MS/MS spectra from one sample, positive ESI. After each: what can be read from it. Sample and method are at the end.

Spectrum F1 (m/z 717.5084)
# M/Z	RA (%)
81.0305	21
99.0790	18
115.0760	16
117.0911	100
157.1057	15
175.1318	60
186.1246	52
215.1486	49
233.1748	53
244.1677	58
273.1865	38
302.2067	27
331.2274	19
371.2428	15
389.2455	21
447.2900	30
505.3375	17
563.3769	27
Small ions: 117.0911 C6H13O2+. Retention time: 8.2 min.

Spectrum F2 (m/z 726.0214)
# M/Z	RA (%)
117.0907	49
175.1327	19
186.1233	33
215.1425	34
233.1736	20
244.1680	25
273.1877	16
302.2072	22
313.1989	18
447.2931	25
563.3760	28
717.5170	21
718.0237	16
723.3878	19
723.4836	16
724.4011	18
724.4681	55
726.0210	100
Small ions: 117.0907 C6H13O2+. Retention time: 8.2 min.

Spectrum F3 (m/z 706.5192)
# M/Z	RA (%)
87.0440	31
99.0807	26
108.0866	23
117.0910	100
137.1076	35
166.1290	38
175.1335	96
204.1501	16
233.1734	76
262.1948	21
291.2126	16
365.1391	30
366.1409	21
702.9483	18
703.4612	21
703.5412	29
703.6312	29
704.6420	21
Small ions: 137.1076 C8H13N2+, 117.0910 C6H13O2+, 99.0807 C6H11O+, 87.0440 C4H7O2+. Retention time: 8.2 min.

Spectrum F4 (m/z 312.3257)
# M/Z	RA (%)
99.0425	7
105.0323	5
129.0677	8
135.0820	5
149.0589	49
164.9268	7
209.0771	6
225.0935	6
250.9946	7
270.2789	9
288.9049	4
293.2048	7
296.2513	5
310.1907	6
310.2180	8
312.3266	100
Tentative composition C20H42NO+. A better scan would help confirm this. Retention time: 8.2 min.

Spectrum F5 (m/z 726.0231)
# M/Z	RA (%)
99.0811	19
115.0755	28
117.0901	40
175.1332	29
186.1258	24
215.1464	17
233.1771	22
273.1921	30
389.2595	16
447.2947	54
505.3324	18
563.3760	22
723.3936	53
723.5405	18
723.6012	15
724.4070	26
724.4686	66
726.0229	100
Small ions: 115.0755 C6H11O2+. Retention time: 8.2 min.

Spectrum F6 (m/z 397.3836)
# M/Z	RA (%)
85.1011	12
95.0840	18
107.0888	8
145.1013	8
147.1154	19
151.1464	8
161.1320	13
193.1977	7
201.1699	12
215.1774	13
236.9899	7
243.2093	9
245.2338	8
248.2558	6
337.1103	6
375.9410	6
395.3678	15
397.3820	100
Ion formula C29H49+; adduct and structure open. A better scan would help confirm this. Retention time: 8.2 min.

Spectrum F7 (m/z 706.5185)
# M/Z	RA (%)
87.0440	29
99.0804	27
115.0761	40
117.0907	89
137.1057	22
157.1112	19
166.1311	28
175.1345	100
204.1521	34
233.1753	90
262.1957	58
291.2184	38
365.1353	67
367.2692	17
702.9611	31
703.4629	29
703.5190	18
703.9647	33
Small ions: 117.0907 C6H13O2+, 99.0804 C6H11O+, 87.0440 C4H7O2+. Retention time: 8.2 min.

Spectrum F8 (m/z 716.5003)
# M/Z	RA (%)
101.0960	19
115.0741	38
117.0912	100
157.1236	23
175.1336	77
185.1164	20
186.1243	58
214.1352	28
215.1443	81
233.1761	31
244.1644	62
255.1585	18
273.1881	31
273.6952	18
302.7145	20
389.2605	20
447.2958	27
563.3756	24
Small ions: 117.0912 C6H13O2+, 101.0960 C6H13O+. Retention time: 8.3 min.

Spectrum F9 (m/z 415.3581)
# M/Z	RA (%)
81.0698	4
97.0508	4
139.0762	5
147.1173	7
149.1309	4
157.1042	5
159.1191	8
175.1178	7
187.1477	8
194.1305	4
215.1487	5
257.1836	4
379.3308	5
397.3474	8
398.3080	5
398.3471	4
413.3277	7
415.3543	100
Tentative composition C28H47O2+. Retention time: 8.3 min.

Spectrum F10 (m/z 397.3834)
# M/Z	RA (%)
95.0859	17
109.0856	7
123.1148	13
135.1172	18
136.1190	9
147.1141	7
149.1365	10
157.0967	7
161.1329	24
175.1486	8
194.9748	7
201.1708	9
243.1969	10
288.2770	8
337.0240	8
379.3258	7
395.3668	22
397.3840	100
Ion formula C29H49+; adduct and structure open. Retention time: 8.3 min.

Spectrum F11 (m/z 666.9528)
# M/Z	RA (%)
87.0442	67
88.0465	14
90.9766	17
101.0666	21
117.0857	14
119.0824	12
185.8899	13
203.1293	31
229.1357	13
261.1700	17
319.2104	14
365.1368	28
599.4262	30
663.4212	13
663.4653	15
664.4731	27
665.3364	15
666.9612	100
Small ions: 87.0442 C4H7O2+. Retention time: 8.3 min.

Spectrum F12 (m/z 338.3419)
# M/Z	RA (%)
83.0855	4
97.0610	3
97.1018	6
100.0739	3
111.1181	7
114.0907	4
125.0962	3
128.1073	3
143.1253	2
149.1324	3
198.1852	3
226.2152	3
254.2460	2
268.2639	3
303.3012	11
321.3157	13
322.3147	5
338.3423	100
C22H44NO+; most likely C22H43NO as [M+H]+. No structure assigned. Retention time: 8.3 min.

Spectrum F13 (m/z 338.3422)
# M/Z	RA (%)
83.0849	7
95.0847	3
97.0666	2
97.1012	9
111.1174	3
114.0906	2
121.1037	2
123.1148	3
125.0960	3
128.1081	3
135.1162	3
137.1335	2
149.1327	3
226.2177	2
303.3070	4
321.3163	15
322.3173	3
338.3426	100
Ion formula C22H44NO+; adduct and structure open. A better scan would help confirm this. Retention time: 8.3 min.

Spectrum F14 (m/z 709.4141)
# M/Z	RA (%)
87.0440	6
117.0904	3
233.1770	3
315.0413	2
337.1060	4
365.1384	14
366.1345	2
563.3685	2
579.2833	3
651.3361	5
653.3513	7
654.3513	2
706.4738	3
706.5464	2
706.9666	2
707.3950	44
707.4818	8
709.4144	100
Losses from the precursor: C4H8 to 653.3513. Small ions: 87.0440 C4H7O2+. Retention time: 8.3 min.

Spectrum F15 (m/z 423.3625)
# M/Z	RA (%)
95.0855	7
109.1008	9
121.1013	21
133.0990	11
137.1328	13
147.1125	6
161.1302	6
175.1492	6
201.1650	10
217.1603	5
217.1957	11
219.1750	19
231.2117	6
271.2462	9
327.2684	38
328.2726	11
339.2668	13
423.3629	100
C30H47O+; most likely C30H46O as [M+H]+. No structure assigned. Retention time: 8.3 min.

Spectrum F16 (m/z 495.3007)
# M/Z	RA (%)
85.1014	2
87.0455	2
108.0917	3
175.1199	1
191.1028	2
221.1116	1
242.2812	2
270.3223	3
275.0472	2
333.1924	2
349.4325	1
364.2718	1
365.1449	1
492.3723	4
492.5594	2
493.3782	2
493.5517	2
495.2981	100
Ion formula C29H45NaO3P+; adduct and structure open. Another ion of the same compound would help confirm this. Retention time: 8.3 min.

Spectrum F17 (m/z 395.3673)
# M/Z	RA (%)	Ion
81.0694	9	C6H9+
99.1179	5
109.1012	6	C8H13+
119.0859	4	C9H11+
123.1168	4	C9H15+
131.0850	8	C10H11+
133.0995	6
145.1019	17
147.1157	9	C11H15+
157.1008	5	C12H13+
159.1156	14	C12H15+
173.1313	4	C13H17+
199.1481	5	C15H19+
213.1643	4	C16H21+
241.1933	4
255.2088	5
275.2778	6
395.3667	100	C29H47+ precursor
Tentative composition C29H47+. Class: Steroids and steroid derivatives. Retention time: 8.3 min.
Chance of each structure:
Ikshusterol, CCC(CCC(C)C1CCC2C3C(O)C=C4CC(O)CCC4(C)C3CCC12C)C(C)C as [M+H-2H2O]+: 0.19
Stigmast-4-ene-3,6-diol, CCC(CCC(C)C1CCC2C3CC(O)C4=CC(O)CCC4(C)C3CCC12C)C(C)C as [M+H-2H2O]+: 0.04
CCC(CCC(C)C1CCC2C3C=CC4=CC=CCC4(C)C3CCC12C)C(C)C as [M+H]+: 0.04
not listed: 0.73

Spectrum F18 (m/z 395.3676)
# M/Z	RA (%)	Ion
81.0699	7	C6H9+
85.1006	3	C6H13+
97.1003	3	C7H13+
109.1010	5	C8H13+
117.0691	3	C9H9+
119.0856	3	C9H11+
131.0849	5	C10H11+
133.1013	8	C10H13+
145.1009	15	C11H13+
147.1165	8	C11H15+
159.1164	12	C12H15+
161.1327	4	C12H17+
173.1338	4
199.1474	3	C15H19+
213.1625	3	C16H21+
255.2122	3
275.2749	3
395.3674	100	C29H47+ precursor
Tentative composition C29H47+. Class: Steroids and steroid derivatives. Retention time: 8.3 min.
Chance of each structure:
Ikshusterol, CCC(CCC(C)C1CCC2C3C(O)C=C4CC(O)CCC4(C)C3CCC12C)C(C)C as [M+H-2H2O]+: 0.19
Stigmast-4-ene-3,6-diol, CCC(CCC(C)C1CCC2C3CC(O)C4=CC(O)CCC4(C)C3CCC12C)C(C)C as [M+H-2H2O]+: 0.04
CCC(CCC(C)C1CCC2C3C=CC4=CC=CCC4(C)C3CCC12C)C(C)C as [M+H]+: 0.04
not listed: 0.73

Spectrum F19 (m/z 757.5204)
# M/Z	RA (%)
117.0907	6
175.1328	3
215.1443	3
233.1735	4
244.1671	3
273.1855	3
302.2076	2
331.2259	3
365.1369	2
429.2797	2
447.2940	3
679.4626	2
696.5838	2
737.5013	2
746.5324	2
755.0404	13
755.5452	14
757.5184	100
Tentative composition C41H75NO9P+. What was isolated is the M+1 isotope of that ion. Retention time: 8.4 min.

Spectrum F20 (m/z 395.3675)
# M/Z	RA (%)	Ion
81.0688	5	C6H9+
95.0854	4	C7H11+
105.0699	3	C8H9+
107.0845	2	C8H11+
123.1158	3	C9H15+
131.0858	3	C10H11+
133.1019	8
145.1010	12	C11H13+
147.1171	6	C11H15+
157.1016	3	C12H13+
159.1171	13	C12H15+
161.1311	3	C12H17+
173.1308	4
199.1485	3	C15H19+
241.1949	3	C18H25+
255.2091	3	C19H27+
275.2723	2	C20H35+
395.3676	100	C29H47+ precursor
Tentative composition C29H47+. Class: Steroids and steroid derivatives. Retention time: 8.4 min.
Chance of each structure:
Ikshusterol, CCC(CCC(C)C1CCC2C3C(O)C=C4CC(O)CCC4(C)C3CCC12C)C(C)C as [M+H-2H2O]+: 0.19
Stigmast-4-ene-3,6-diol, CCC(CCC(C)C1CCC2C3CC(O)C4=CC(O)CCC4(C)C3CCC12C)C(C)C as [M+H-2H2O]+: 0.04
CCC(CCC(C)C1CCC2C3C=CC4=CC=CCC4(C)C3CCC12C)C(C)C as [M+H]+: 0.04
not listed: 0.73

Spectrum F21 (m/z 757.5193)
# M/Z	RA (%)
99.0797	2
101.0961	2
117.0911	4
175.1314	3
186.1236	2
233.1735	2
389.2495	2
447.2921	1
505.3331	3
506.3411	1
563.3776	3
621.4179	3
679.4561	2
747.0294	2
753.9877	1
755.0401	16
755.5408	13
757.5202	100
Small ions: 117.0911 C6H13O2+, 101.0961 C6H13O+. Retention time: 8.4 min.

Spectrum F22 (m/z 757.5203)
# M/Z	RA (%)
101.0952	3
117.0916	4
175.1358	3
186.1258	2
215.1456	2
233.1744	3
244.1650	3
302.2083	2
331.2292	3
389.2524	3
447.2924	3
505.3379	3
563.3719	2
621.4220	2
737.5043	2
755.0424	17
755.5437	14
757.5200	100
Tentative composition C41H75NO9P+. What was isolated is the M+1 isotope of that ion. Retention time: 8.4 min.

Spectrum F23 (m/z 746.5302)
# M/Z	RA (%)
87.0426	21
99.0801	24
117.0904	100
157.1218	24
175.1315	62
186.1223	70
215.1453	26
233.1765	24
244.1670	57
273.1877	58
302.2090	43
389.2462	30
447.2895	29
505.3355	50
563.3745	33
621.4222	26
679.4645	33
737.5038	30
Small ions: 157.1218 C9H17O2+, 99.0801 C6H11O+. Retention time: 8.4 min.

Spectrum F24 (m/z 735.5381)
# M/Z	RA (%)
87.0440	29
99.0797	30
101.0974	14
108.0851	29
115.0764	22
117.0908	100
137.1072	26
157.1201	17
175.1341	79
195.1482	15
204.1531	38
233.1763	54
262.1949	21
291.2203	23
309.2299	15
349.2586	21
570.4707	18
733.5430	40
Small ions: 137.1072 C8H13N2+, 117.0908 C6H13O2+, 87.0440 C4H7O2+. Retention time: 8.4 min.

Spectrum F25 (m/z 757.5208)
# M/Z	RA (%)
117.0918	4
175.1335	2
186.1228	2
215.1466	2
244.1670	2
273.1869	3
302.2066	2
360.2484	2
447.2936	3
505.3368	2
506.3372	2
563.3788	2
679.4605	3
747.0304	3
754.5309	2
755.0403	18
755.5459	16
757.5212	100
Tentative composition C41H75NO9P+. What was isolated is the M+1 isotope of that ion. Retention time: 8.4 min.

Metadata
Source: Homo sapiens
Acquired on: maXis
Preparation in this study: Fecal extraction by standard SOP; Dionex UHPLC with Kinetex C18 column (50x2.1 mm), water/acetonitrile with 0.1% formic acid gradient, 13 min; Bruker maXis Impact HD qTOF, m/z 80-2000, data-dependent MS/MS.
Sample: material: feces
Dataset: Danone fermentation study
Tags: fecal, fermentation, fermented foods
